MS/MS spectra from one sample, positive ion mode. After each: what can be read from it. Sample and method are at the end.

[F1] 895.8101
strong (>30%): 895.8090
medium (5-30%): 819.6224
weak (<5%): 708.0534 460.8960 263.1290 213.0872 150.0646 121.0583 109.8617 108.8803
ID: Tentative composition C57H108NaO5+. Another ion of the same compound would help confirm this. The spectrum may be mixed. Observed at 14.2 min. CE 35.

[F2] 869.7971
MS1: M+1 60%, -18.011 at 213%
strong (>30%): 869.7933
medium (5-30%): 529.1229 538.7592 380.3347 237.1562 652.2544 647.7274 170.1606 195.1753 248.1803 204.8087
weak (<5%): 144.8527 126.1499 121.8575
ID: Tentative composition C55H106NaO5+. Another ion of the same compound would help confirm this. Observed at 14.1 min. CE 35.

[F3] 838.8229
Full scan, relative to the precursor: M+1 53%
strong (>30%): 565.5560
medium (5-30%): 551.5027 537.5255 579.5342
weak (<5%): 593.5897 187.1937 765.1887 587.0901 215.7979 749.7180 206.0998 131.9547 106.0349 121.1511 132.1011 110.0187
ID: Tentative composition C53H108NO5+. Observed at 14.2 min. CE 35.
Peaks: 537.5255 = C35H69O3+ | 565.5560 = C37H73O3+

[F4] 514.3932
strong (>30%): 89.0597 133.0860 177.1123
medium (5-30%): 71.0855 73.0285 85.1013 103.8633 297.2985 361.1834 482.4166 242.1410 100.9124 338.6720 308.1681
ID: Tentative composition C25H56NO9+. A better scan would help confirm this. The spectrum may be mixed. Observed at 14.2 min. CE 35.
Peaks: 71.0855 = C5H11+ | 73.0285 = C3H5O2+ | 85.1013 = C6H13+ | 89.0597 = C4H9O2+ | 177.1123 = C8H17O4+
Ranked candidates for C25H52O9 [M+NH4]+: CCCCCCCCCOCCOCCOCCOCCOCCOCCOCCOCCO, p=29% | something else, p=71%

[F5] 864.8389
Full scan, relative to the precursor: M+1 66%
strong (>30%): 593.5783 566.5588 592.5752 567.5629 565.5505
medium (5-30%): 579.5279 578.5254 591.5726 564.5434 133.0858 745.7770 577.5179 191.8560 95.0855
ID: Tentative composition C55H110NO5+. Observed at 14.1 min. CE 35.

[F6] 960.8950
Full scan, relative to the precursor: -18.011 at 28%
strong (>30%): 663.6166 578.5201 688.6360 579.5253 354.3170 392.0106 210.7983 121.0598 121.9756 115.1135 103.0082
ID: Tentative composition C61H118NO6+. Observed at 14.2 min. CE 35.

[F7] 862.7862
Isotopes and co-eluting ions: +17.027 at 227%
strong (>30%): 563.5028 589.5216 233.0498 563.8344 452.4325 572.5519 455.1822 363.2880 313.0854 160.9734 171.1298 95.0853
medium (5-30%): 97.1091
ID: Tentative composition C54H104NO6+. Observed at 14.2 min. CE 35.

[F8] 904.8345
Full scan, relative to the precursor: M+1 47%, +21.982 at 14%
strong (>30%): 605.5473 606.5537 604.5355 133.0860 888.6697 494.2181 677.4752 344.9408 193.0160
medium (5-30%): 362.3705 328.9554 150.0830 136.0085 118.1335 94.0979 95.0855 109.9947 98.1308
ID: The ion is C57H110NO6+. Observed at 14.2 min. CE 35.

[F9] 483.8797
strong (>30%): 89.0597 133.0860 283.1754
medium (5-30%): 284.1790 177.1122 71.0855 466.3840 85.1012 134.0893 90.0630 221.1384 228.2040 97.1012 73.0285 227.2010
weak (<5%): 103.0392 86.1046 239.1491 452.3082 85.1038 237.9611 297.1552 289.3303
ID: By mass alone: 97.1012 C7H13+, 89.0597 C4H9O2+, 85.1012 C6H13+, 73.0285 C3H5O2+, 71.0855 C5H11+. Commonly read as 89.0597 (polyethylene glycol unit), though other structures fit. Formula: undetermined. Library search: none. The spectrum may be mixed. Observed at 14.2 min. CE 35.

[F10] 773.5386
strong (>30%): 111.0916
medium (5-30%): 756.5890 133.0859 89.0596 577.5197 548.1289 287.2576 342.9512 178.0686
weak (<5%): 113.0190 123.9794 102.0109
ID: By mass alone: 111.0916 C6H11N2+, 89.0596 C4H9O2+. Formula: undetermined. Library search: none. The spectrum may be mixed. Observed at 14.1 min. CE 35.

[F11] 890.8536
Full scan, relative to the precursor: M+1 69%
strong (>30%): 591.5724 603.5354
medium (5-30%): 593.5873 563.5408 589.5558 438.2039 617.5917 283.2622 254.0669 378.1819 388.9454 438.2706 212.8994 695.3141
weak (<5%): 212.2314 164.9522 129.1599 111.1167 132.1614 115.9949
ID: Tentative composition C57H112NO5+. Observed at 14.2 min. CE 35.
Peaks: 283.2622 = C18H35O2+ | 563.5408 = C37H71O3+ | 589.5558 = C39H73O3+ | 591.5724 = C39H75O3+ | 593.5873 = C39H77O3+

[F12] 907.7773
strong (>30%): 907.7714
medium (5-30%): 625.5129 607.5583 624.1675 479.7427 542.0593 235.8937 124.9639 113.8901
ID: Tentative composition C57H104NaO6+. A better scan would help confirm this. Observed at 14.1 min. CE 35.

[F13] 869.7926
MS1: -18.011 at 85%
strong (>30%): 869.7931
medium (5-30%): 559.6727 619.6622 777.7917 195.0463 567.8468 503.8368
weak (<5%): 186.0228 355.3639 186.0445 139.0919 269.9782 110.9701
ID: The ion is C55H106NaO5+. Another ion of the same compound would help confirm this. Observed at 14.2 min. CE 35.

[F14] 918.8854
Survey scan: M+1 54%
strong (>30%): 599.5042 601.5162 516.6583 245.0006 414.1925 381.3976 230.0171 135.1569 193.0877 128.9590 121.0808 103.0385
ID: Tentative composition C59H116NO5+. A better scan would help confirm this. Much of the strong signal is not assigned to this ion. Observed at 14.2 min. CE 35.

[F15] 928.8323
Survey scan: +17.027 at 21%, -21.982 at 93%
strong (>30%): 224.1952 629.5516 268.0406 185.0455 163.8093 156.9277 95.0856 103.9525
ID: Tentative composition C59H110NO6+. Observed at 14.1 min. CE 35.

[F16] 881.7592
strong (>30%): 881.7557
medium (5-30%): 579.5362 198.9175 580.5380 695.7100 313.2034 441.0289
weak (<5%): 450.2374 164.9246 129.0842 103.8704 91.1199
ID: The ion is C55H102NaO6+. Another ion of the same compound would help confirm this. Observed at 14.1 min. CE 35.

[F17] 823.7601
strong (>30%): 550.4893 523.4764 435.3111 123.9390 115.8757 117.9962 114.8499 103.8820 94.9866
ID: Tentative composition C51H100NO6+. What was isolated is the M+1 isotope of that ion. Observed at 14.1 min. CE 35.

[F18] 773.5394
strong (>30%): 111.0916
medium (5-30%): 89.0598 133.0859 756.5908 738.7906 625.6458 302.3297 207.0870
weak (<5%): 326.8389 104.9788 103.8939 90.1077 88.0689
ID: By mass alone: 111.0916 C6H11N2+, 89.0598 C4H9O2+. Formula: undetermined. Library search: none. The spectrum may be mixed. Observed at 14.2 min. CE 35.

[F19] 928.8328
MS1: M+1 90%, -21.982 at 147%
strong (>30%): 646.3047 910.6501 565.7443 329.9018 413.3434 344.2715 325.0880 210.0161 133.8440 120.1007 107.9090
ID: Tentative composition C59H110NO6+. Observed at 14.2 min. CE 35.

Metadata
Species: Homo sapiens
Acquired on: Obitrap ID-X Tribrid
Run details: material: tibial bone; decomposition stage: Fresh; method: reversed-phase C18, positive ESI, lipidomics; clinical group: deceased body donor; time: 2-10 days (fresh, pre-placement)
Data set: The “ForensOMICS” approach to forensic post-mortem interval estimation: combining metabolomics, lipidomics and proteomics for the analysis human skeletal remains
